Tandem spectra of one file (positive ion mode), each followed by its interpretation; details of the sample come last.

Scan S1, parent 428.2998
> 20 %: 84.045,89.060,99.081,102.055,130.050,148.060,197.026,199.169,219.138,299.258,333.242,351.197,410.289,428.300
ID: Small ions: 130.050 C5H8NO3+, 102.055 C4H8NO2+, 99.081 C6H11O+, 89.060 C4H9O2+, 84.045 C4H6NO+. Commonly read as 89.060 (polyethylene glycol unit), 84.045 (glutamate or glutamine fragment), though other structures fit. No confident formula. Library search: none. tR 6.4 min.

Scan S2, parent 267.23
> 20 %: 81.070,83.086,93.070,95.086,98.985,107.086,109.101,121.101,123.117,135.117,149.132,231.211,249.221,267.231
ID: Small ions: 149.132 C11H17+, 135.117 C10H15+, 123.117 C9H15+, 121.101 C9H13+. No confident formula. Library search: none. tR 6.5 min.

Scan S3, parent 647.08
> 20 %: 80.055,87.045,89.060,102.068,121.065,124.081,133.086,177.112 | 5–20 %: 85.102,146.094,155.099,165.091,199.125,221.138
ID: Small ions: 121.065 C8H9O+, 89.060 C4H9O2+, 87.045 C4H7O2+, 85.102 C6H13+. Commonly read as 89.060 (polyethylene glycol unit), though other structures fit. No confident formula. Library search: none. tR 6.7 min.

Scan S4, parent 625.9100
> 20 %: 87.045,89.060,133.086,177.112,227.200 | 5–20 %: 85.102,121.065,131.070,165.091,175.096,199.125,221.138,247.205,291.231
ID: Small ions: 89.060 C4H9O2+, 87.045 C4H7O2+, 85.102 C6H13+. Commonly read as 89.060 (polyethylene glycol unit), though other structures fit. No confident formula. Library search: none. tR 7.0 min.

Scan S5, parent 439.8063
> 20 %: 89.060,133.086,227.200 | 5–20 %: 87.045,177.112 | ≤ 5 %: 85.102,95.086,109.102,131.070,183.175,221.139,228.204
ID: Small ions: 89.060 C4H9O2+, 87.045 C4H7O2+. Commonly read as 89.060 (polyethylene glycol unit), though other structures fit. No confident formula. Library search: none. tR 7.0 min.

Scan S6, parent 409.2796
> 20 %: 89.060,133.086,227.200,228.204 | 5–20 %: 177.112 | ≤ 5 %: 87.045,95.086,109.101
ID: Small ions: 89.060 C4H9O2+. Commonly read as 89.060 (polyethylene glycol unit), though other structures fit. No confident formula. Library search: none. tR 7.0 min.

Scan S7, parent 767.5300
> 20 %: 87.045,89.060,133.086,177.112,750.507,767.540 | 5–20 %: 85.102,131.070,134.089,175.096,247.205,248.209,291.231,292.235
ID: Small ions: 89.060 C4H9O2+, 87.045 C4H7O2+, 85.102 C6H13+. Commonly read as 89.060 (polyethylene glycol unit), though other structures fit. No confident formula. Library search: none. tR 7.1 min.

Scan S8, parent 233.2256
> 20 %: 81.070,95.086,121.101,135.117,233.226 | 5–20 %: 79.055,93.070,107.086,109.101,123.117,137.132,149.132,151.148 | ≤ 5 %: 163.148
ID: Small ions: 163.148 C12H19+, 151.148 C11H19+, 149.132 C11H17+, 137.132 C10H17+, 135.117 C10H15+, 123.117 C9H15+, 121.101 C9H13+, 109.101 C8H13+, 107.086 C8H11+, 95.086 C7H11+, 93.070 C7H9+, 81.070 C6H9+, 79.055 C6H7+. No confident formula. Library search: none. tR 7.2 min.

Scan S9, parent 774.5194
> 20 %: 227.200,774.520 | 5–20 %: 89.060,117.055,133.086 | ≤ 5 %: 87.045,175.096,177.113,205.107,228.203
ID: Small ions: 117.055 C5H9O3+, 89.060 C4H9O2+. No confident formula. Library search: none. tR 7.4 min.

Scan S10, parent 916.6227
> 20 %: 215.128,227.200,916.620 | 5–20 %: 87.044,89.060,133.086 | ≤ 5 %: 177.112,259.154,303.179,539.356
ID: Small ions: 89.060 C4H9O2+, 87.044 C4H7O2+. No confident formula. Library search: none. tR 7.6 min.

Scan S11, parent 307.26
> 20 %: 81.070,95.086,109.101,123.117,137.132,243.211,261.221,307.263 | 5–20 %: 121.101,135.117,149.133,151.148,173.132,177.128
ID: Small ions: 95.086 C7H11+, 81.070 C6H9+. No confident formula. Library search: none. tR 7.8 min.

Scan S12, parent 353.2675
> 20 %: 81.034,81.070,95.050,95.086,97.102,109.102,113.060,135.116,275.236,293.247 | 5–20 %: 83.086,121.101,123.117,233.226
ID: Small ions: 135.116 C10H15+, 123.117 C9H15+, 121.101 C9H13+, 113.060 C6H9O2+, 109.102 C8H13+, 97.102 C7H13+, 95.086 C7H11+, 95.050 C6H7O+, 83.086 C6H11+, 81.070 C6H9+, 81.034 C5H5O+. No confident formula. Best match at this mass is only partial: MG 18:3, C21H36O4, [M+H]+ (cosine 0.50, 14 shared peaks). tR 7.8 min.

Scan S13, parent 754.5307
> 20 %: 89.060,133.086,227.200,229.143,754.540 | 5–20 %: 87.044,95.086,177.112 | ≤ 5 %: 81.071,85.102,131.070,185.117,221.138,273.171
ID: Small ions: 95.086 C7H11+, 89.060 C4H9O2+, 87.044 C4H7O2+. Commonly read as 89.060 (polyethylene glycol unit), though other structures fit. No confident formula. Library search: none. tR 7.8 min.

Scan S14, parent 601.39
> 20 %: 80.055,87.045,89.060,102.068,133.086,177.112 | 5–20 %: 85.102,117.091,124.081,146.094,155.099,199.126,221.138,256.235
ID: Small ions: 117.091 C6H13O2+, 89.060 C4H9O2+, 87.045 C4H7O2+, 85.102 C6H13+. Commonly read as 89.060 (polyethylene glycol unit), though other structures fit. No confident formula. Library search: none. tR 7.8 min.

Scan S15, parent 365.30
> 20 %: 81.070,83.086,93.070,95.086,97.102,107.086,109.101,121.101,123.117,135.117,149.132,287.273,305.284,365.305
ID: Small ions: 149.132 C11H17+, 135.117 C10H15+, 123.117 C9H15+, 121.101 C9H13+, 109.101 C8H13+, 107.086 C8H11+, 97.102 C7H13+, 95.086 C7H11+, 93.070 C7H9+, 83.086 C6H11+, 81.070 C6H9+. No confident formula. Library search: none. tR 7.8 min.

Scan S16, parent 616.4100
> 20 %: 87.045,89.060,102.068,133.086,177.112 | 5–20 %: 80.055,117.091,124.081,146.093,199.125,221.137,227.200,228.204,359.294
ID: Small ions: 117.091 C6H13O2+, 89.060 C4H9O2+, 87.045 C4H7O2+. Commonly read as 89.060 (polyethylene glycol unit), though other structures fit. No confident formula. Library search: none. tR 7.8 min.

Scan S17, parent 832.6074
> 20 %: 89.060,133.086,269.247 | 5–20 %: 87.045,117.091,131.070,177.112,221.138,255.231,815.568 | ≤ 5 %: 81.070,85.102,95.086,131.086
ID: Tentative composition C42H87O15+. The selected precursor is its M+1 isotope peak. tR 7.9 min.

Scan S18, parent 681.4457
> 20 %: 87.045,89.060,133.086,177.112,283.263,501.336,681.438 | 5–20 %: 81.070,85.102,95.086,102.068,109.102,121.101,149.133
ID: Small ions: 149.133 C11H17+, 121.101 C9H13+, 109.102 C8H13+, 95.086 C7H11+, 89.060 C4H9O2+, 87.045 C4H7O2+, 85.102 C6H13+, 81.070 C6H9+. Commonly read as 89.060 (polyethylene glycol unit), though other structures fit. No confident formula. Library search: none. tR 7.9 min.

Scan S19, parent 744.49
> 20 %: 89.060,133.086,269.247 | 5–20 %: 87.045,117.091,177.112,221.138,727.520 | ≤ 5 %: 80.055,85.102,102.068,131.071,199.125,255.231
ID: Small ions: 117.091 C6H13O2+, 89.060 C4H9O2+, 87.045 C4H7O2+. Commonly read as 89.060 (polyethylene glycol unit), though other structures fit. No confident formula. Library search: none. tR 7.9 min.

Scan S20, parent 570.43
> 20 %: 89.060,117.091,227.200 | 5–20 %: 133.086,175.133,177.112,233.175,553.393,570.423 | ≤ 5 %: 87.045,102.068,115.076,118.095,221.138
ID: Small ions: 117.091 C6H13O2+, 89.060 C4H9O2+. Commonly read as 89.060 (polyethylene glycol unit), though other structures fit. No confident formula. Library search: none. tR 7.9 min.

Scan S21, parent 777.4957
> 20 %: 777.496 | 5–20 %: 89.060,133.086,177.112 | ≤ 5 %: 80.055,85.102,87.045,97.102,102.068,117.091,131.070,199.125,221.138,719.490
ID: Small ions: 97.102 C7H13+, 89.060 C4H9O2+, 87.045 C4H7O2+, 85.102 C6H13+. Commonly read as 89.060 (polyethylene glycol unit), though other structures fit. No confident formula. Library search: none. tR 8.2 min.

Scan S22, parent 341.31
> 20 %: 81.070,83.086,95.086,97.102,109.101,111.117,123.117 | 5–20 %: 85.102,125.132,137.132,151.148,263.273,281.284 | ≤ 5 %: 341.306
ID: Small ions: 137.132 C10H17+, 125.132 C9H17+, 123.117 C9H15+, 111.117 C8H15+, 109.101 C8H13+, 97.102 C7H13+, 95.086 C7H11+, 85.102 C6H13+, 83.086 C6H11+, 81.070 C6H9+. No confident formula. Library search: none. tR 8.3 min.

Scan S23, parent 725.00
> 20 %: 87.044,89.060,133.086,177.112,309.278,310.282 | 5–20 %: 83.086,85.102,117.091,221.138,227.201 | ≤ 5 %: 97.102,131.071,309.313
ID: Small ions: 117.091 C6H13O2+, 89.060 C4H9O2+, 87.044 C4H7O2+, 85.102 C6H13+, 83.086 C6H11+. Commonly read as 89.060 (polyethylene glycol unit), though other structures fit. No confident formula. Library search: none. tR 8.3 min.

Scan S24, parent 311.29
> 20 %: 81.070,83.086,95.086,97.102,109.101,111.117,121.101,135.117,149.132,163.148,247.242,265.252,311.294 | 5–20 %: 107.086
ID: Small ions: 111.117 C8H15+, 109.101 C8H13+, 107.086 C8H11+, 97.102 C7H13+, 95.086 C7H11+, 83.086 C6H11+, 81.070 C6H9+. No confident formula. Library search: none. tR 8.3 min.

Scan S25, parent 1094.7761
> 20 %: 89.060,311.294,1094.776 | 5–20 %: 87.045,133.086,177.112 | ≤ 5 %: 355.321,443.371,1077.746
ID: Small ions: 89.060 C4H9O2+, 87.045 C4H7O2+. Commonly read as 89.060 (polyethylene glycol unit), though other structures fit. No confident formula. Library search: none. tR 8.6 min.

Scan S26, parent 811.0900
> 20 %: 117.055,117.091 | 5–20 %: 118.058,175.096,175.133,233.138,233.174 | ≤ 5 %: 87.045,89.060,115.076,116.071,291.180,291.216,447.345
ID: Small ions: 117.091 C6H13O2+, 117.055 C5H9O3+. No confident formula. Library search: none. tR 9.0 min.

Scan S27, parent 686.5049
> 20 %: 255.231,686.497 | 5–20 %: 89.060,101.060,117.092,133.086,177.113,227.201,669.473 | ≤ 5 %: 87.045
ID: Small ions: 117.092 C6H13O2+, 101.060 C5H9O2+, 89.060 C4H9O2+. No confident formula. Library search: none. tR 9.2 min.

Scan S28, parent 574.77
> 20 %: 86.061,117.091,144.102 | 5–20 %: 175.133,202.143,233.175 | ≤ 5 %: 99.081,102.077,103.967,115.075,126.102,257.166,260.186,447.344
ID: Small ions: 144.102 C7H14NO2+, 117.091 C6H13O2+, 86.061 C4H8NO+. No confident formula. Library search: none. tR 9.4 min.

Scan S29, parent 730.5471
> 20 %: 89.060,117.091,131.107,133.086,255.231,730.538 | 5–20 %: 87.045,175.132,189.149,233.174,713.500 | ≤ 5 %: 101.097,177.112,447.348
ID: Small ions: 117.091 C6H13O2+, 89.060 C4H9O2+, 87.045 C4H7O2+. Commonly read as 89.060 (polyethylene glycol unit), though other structures fit. No confident formula. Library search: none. tR 9.5 min.

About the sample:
Organism: Homo sapiens
Acquired on: Q Exactive
Material: feces
Method: Q Exactive
Study: AMG SeedGrant
Keywords: fecal, American gut, uk gut
MassIVE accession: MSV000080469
